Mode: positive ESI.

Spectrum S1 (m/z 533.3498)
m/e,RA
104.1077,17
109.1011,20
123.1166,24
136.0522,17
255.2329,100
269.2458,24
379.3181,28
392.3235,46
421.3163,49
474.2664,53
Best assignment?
Fragments with one fitting formula: 123.1166 C9H15+, 109.1011 C8H13+, 104.1077 C5H14NO+. Often a marker: 104.1077 (choline); isomers are possible. Retention 19.2 min.

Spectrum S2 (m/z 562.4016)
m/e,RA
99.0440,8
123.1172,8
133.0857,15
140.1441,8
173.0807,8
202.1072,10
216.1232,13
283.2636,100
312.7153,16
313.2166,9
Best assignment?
Fragments with one fitting formula: 140.1441 C9H18N+, 123.1172 C9H15+. Retention 19.3 min.

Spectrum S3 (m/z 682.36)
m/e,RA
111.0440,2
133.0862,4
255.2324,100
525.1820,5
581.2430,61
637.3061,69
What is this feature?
Unassigned. Retention 19.4 min.

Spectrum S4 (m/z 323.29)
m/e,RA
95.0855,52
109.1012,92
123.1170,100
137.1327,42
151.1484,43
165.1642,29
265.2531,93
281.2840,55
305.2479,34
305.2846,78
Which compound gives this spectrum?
Fragments with one fitting formula: 123.1170 C9H15+, 109.1012 C8H13+, 95.0855 C7H11+. Retention 19.7 min.

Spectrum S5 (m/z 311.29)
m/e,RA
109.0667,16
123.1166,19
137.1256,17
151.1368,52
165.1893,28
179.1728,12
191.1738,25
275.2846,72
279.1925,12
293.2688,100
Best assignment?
No annotation. Retention 20.0 min.

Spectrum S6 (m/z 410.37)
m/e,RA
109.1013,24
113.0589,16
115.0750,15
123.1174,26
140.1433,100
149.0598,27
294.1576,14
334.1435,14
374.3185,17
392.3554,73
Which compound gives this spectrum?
Fragments with one fitting formula: 140.1433 C9H18N+, 123.1174 C9H15+, 109.1013 C8H13+. Retention 20.2 min.

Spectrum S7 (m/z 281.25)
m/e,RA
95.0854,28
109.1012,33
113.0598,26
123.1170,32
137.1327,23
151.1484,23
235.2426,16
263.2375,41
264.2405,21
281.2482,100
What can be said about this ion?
No confident match or formula. Retention 20.6 min.

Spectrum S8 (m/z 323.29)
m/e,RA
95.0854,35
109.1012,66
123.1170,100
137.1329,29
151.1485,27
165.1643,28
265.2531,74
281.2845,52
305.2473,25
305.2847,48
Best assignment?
Fragments with one fitting formula: 123.1170 C9H15+, 109.1012 C8H13+, 95.0854 C7H11+. Retention 20.8 min.

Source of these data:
Organism: Homo sapiens
Mass spectrometer: LTQ Orbitrap Velos
Preparation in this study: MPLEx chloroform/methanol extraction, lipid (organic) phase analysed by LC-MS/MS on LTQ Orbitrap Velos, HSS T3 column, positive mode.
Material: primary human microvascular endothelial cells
Extract: MPLEx chloroform phase (lipids)
Treatment: mock infection
Time: 36 h
Method: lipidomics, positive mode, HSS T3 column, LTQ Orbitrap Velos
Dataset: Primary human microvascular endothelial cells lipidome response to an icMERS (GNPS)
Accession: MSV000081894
